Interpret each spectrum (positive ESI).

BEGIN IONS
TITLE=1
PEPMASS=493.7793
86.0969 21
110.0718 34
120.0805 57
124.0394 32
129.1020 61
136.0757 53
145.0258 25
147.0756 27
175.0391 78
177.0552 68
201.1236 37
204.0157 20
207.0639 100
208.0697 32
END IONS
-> By mass alone: 147.0756 C5H11N2O3+, 86.0969 C5H12N+. Formula: undetermined. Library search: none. RT = 270 s

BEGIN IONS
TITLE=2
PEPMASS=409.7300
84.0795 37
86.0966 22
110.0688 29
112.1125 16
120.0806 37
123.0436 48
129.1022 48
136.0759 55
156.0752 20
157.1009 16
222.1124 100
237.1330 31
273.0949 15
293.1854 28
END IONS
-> By mass alone: 112.1125 C7H14N+, 86.0966 C5H12N+, 84.0795 C5H10N+. Formula: undetermined. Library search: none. RT = 278 s

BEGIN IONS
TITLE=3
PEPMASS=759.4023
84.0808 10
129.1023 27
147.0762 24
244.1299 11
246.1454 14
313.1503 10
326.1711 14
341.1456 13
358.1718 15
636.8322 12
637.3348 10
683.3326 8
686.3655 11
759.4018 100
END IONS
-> By mass alone: 84.0808 C5H10N+. Formula: undetermined. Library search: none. RT = 283 s

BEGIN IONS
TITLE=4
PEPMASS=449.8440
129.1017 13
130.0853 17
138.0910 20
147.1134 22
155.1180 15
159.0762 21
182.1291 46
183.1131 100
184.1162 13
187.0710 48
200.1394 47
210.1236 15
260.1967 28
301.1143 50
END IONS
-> Formula: undetermined. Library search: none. RT = 264 s

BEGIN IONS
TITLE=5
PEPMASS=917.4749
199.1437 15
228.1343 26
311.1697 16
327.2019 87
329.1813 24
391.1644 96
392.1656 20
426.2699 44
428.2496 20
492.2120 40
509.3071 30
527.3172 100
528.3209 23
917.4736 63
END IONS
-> C39H69N10O13S+; most likely C39H68N10O13S as [M+H]+. No structure assigned. RT = 271 s.
Candidates for C39H68N10O13S [M+H]+, with the chance of each: 15% CSCCC(NC(=O)C(CO)NC(=O)C1CCCN1C(=O)C(NC(=O)C(NC(=O)C(CCC(N)=O)NC(=O)C(NC(=O)C(N)C(C)C)C(C)C)C(C)C)C(C)O)C(=O)NCC(=O)O (in silico) | 85% none of these

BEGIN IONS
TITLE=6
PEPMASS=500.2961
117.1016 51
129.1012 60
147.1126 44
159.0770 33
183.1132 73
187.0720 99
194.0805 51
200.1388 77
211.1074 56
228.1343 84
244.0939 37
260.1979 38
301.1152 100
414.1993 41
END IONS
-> By mass alone: 117.1016 C5H13N2O+. Formula: undetermined. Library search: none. RT = 278 s

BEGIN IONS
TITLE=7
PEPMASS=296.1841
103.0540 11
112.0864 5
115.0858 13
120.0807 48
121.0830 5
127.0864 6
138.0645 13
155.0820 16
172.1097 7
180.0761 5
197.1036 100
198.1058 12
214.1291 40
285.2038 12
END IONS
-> By mass alone: 115.0858 C5H11N2O+. Formula: undetermined. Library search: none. RT = 277 s

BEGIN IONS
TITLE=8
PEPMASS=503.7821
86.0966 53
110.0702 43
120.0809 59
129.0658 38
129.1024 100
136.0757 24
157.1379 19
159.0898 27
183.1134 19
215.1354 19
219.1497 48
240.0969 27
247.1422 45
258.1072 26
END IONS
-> By mass alone: 86.0966 C5H12N+. Formula: undetermined. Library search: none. RT = 274 s

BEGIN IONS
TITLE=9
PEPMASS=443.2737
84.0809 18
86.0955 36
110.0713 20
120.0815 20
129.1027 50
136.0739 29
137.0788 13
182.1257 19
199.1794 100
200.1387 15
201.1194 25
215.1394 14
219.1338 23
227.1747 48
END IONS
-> By mass alone: 86.0955 C5H12N+, 84.0809 C5H10N+. Formula: undetermined. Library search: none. RT = 282 s

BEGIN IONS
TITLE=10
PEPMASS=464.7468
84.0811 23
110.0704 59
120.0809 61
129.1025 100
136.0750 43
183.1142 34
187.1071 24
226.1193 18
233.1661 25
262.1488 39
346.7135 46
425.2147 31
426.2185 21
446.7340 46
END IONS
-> Precursor loses H2O to 446.7340. By mass alone: 84.0811 C5H10N+. Formula: undetermined. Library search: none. RT = 276 s

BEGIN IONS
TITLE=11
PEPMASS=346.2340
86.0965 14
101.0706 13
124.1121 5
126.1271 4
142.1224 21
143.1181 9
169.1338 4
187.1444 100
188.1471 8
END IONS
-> Main product ions: 187.1444 C9H19N2O2+, 142.1224 C8H16NO+, 101.0706 C4H9N2O+, 86.0965 C5H12N+. Tentatively Thr-Leu-Ile, CCC(C)C(NC(=O)C(CC(C)C)NC(=O)C(N)C(C)O)C(=O)O or a related isomer (C16H31N3O5, [M+H]+). RT = 261 s.
Candidates for C16H31N3O5 [M+H]+, with the chance of each: 10% Thr-Ile-Leu, CCC(C)C(NC(=O)C(N)C(C)O)C(=O)NC(CC(C)C)C(=O)O | 8% Thr-Ile-Ile, CCC(C)C(NC(=O)C(NC(=O)C(N)C(C)O)C(C)CC)C(=O)O | 5% Thr-Leu-Ile, CCC(C)C(NC(=O)C(CC(C)C)NC(=O)C(N)C(C)O)C(=O)O | 4% Thr-Leu-Leu, CC(C)CC(NC(=O)C(CC(C)C)NC(=O)C(N)C(C)O)C(=O)O | 73% none of these

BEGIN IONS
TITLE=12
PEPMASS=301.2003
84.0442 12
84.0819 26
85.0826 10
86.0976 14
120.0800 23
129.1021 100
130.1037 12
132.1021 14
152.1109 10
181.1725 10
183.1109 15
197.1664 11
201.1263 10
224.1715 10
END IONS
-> By mass alone: 86.0976 C5H12N+, 84.0819 C5H10N+, 84.0442 C4H6NO+. Formula: undetermined. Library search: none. RT = 279 s

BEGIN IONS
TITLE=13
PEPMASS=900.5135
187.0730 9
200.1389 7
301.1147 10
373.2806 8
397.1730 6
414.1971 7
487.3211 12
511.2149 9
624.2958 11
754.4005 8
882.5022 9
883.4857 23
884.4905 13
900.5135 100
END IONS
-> Precursor loses NH3 to 883.4857, H2O to 882.5022. Formula: undetermined. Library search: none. RT = 265 s

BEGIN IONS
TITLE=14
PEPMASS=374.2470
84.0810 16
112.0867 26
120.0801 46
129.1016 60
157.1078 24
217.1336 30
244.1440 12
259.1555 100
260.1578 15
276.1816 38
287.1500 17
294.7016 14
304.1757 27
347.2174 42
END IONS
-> By mass alone: 84.0810 C5H10N+. Formula: undetermined. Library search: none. RT = 270 s

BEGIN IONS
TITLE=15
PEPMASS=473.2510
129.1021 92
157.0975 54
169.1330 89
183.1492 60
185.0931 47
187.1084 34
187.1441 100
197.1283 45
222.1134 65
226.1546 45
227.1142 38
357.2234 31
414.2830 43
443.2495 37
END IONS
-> Tentative formulas, best first: C22H37N2O9+, score 0.15. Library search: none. RT = 266 s

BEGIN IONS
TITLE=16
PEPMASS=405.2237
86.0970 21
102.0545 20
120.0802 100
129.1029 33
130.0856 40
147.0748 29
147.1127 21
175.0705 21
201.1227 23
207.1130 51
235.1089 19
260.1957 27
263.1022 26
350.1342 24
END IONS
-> By mass alone: 102.0545 C4H8NO2+, 86.0970 C5H12N+. Formula: undetermined. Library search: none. RT = 271 s

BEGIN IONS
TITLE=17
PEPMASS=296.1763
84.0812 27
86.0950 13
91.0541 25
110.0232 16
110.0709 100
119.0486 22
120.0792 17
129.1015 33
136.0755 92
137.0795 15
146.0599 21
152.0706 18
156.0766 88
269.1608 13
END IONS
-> By mass alone: 91.0541 C7H7+, 84.0812 C5H10N+. Formula: undetermined. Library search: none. RT = 263 s

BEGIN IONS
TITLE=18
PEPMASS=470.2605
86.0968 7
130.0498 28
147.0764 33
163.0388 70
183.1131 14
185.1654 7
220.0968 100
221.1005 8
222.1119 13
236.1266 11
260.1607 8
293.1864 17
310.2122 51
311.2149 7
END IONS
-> By mass alone: 130.0498 C5H8NO3+, 86.0968 C5H12N+. Formula: undetermined. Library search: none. RT = 260 s

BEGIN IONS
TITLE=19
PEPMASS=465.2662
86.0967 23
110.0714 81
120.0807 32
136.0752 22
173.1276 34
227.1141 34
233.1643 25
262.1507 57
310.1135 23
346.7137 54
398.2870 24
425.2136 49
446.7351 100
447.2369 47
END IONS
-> By mass alone: 86.0967 C5H12N+. Formula: undetermined. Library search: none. RT = 274 s

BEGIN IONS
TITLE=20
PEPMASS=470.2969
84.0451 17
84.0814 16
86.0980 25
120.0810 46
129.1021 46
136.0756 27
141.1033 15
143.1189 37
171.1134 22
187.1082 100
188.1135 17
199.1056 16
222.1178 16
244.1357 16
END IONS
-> By mass alone: 143.1189 C7H15N2O+, 141.1033 C7H13N2O+, 84.0814 C5H10N+, 84.0451 C4H6NO+. Formula: undetermined. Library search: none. RT = 281 s

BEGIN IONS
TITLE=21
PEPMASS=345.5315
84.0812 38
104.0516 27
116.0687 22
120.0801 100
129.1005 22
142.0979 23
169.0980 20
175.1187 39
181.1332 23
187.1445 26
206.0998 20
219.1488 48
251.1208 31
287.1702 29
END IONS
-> By mass alone: 84.0812 C5H10N+. Formula: undetermined. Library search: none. RT = 268 s

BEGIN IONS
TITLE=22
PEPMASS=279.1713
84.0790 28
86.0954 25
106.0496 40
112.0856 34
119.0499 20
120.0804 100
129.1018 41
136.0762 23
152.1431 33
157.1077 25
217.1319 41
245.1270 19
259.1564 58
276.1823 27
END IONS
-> Tentatively 2-[[(2S)-2-amino-3-phenylpropanoyl]amino]hexanoic acid, CCCCC(NC(=O)C(N)Cc1ccccc1)C(=O)O or a related isomer (C15H22N2O3, [M+H]+). Likely class: Carboxylic acids and derivatives. This scan alone may not settle the call. RT = 262 s

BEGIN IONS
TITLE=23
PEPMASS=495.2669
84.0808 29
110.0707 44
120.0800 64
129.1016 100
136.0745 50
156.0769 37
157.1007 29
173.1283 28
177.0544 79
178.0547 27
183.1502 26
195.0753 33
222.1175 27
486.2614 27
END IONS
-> By mass alone: 84.0808 C5H10N+. Formula: undetermined. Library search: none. RT = 263 s

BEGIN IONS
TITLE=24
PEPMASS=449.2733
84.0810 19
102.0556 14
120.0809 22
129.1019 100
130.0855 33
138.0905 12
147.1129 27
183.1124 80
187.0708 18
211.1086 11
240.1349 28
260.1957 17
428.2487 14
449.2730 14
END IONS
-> By mass alone: 102.0556 C4H8NO2+, 84.0810 C5H10N+. Formula: undetermined. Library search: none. RT = 271 s

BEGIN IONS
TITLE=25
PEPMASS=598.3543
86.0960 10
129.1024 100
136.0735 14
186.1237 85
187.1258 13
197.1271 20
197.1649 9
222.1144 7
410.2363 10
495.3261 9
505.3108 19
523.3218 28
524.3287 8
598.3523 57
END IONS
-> Precursor loses C2H5NO2 to 523.3218. Assigned ions: 523.3218 C25H43N6O6+, 186.1237 C8H16N3O2+, 86.0960 C5H12N+. C27H48N7O8+; most likely C27H47N7O8 as [M+H]+. No structure assigned. Likely class: Polypeptides. RT = 276 s

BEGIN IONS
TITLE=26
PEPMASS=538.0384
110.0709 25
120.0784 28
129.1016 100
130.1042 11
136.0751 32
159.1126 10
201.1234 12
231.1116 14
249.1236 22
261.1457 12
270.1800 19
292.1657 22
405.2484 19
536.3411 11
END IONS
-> Formula: undetermined. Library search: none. RT = 276 s

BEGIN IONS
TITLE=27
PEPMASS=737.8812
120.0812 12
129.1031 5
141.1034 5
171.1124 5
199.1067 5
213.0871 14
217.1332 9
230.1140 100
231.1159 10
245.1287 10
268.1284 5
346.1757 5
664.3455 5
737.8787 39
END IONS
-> By mass alone: 141.1034 C7H13N2O+. Formula: undetermined. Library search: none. RT = 280 s

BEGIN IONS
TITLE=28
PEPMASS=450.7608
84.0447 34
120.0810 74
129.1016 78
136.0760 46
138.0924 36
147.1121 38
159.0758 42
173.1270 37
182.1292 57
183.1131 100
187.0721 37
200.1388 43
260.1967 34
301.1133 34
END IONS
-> By mass alone: 147.1121 C6H15N2O2+, 138.0924 C8H12NO+, 84.0447 C4H6NO+. Formula: undetermined. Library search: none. RT = 267 s

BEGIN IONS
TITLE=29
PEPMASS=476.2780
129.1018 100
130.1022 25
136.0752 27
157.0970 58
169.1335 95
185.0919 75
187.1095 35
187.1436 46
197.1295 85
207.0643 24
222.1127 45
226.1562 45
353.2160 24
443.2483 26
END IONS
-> Formula: undetermined. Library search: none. RT = 267 s

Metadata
Organism or sample type: Solanum tuberosum
MS platform: maXis Impact
Material: potato tuber
Method: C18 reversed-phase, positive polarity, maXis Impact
Strain: Atlantic
Treatment: Baked
Flesh color: White
Dataset: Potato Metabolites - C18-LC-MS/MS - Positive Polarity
